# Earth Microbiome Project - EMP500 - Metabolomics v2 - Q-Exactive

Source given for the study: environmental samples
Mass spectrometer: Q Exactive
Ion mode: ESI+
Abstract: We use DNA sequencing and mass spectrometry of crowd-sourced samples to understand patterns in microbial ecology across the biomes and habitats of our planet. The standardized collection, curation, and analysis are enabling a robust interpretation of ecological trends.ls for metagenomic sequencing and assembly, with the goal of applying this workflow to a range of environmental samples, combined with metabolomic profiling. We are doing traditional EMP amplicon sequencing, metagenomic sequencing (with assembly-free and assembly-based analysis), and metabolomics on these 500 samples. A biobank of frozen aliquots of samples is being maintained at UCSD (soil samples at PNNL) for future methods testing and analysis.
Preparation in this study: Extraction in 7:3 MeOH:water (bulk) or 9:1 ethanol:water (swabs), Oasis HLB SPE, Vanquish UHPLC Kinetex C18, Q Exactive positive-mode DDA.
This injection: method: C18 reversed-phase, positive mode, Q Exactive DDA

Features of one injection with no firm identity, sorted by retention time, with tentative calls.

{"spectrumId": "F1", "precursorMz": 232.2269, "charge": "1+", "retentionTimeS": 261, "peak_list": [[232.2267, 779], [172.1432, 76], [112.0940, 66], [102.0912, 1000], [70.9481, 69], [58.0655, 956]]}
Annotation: Ion C13H30NO2+, likely [M+H]+ of C13H29NO2; structure open.
Assigned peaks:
  58.0655: C3H8N+
  102.0912: C5H12NO+
  232.2267: C13H30NO2+ precursor

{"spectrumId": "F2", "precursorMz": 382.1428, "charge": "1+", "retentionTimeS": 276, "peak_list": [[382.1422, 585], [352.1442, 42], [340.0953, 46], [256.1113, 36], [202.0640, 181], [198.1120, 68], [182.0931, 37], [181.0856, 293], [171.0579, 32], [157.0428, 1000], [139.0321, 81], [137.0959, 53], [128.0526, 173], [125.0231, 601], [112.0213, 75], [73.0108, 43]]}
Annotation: [M+H]+ of C17H23N3O5S; a weak lead is CCCC(NC(=O)C1(C)CSC(C(C)=NO)=N1)c1cc(OC)cc(=O)o1 or something close to it.
Structure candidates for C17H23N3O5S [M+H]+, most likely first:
  CCCC(NC(=O)C1(C)CSC(C(C)=NO)=N1)c1cc(OC)cc(=O)o1 37%
  CCCC(NC(=O)C1CSC(C(C)=NOC)=N1)c1cc(OC)cc(=O)o1 3%
  other 60%
Assigned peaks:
  73.0108: C3H5S+
  112.0213: C5H6NS+
  125.0231: C6H5O3+
  128.0526: C6H10NS+
  137.0959: C9H13O+
  139.0321: C6H7N2S+
  157.0428: C6H9N2OS+
  181.0856: C10H13O3+
  198.1120: C10H16NO3+
  340.0953: C14H18N3O5S+
  382.1422: C17H24N3O5S+ precursor

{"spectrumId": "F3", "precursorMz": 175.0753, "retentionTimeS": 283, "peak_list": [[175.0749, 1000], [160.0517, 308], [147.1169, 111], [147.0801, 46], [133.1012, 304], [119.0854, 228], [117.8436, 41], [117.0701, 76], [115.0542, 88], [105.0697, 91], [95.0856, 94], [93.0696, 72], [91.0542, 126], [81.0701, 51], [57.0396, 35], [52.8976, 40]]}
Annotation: Composition C11H11O2+; not identified further. This scan alone may not settle the call.
Assigned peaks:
  91.0542: C7H7+
  93.0696: C7H9+
  105.0697: C8H9+
  115.0542: C9H7+
  117.0701: C9H9+
  119.0854: C9H11+
  147.0801: C10H11O+
  160.0517: C10H8O2+•
  175.0749: C11H11O2+ precursor

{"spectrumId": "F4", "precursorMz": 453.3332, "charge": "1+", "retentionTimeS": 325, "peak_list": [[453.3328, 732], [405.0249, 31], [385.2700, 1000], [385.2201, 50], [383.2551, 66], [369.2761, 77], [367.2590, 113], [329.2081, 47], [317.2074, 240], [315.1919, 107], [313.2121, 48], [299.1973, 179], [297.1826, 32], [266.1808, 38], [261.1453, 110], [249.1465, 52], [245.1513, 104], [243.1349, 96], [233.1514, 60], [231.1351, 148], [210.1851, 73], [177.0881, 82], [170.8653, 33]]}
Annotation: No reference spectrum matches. Candidate ion formulas, none certain: C28H46NaO3+ (78% of fragment height). Precursor loses C5H8 to 385.2700.

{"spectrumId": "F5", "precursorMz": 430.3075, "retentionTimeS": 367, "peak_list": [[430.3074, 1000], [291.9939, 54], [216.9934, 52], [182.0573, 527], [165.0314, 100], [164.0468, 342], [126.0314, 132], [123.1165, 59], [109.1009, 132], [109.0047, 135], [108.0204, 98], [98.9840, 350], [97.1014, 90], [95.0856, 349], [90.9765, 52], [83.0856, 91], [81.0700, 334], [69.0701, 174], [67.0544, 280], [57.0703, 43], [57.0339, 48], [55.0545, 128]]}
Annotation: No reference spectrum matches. Candidate ion formulas, none certain: C23H45NO4P+ (88% of fragment height). Low-mass fragments fit 123.1165 C9H15+, 109.1009 C8H13+, 97.1014 C7H13+, 95.0856 C7H11+, 83.0856 C6H11+, 81.0700 C6H9+, 69.0701 C5H9+, 67.0544 C5H7+, 57.0703 C4H9+, 55.0545 C4H7+.

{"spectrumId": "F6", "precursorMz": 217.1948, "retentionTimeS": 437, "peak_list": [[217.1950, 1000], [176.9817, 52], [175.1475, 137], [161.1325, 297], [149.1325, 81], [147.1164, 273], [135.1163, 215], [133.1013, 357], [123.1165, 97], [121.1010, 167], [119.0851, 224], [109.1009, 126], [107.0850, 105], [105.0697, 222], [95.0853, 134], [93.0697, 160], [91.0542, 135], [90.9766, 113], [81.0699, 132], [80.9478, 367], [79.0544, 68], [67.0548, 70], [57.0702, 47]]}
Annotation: Composition C16H25+; not identified further.
Assigned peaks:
  57.0702: C4H9+
  67.0548: C5H7+
  79.0544: C6H7+
  81.0699: C6H9+
  91.0542: C7H7+
  93.0697: C7H9+
  95.0853: C7H11+
  105.0697: C8H9+
  107.0850: C8H11+
  109.1009: C8H13+
  119.0851: C9H11+
  121.1010: C9H13+
  123.1165: C9H15+
  133.1013: C10H13+
  135.1163: C10H15+
  147.1164: C11H15+
  149.1325: C11H17+
  161.1325: C12H17+
  175.1475: C13H19+
  217.1950: C16H25+ precursor
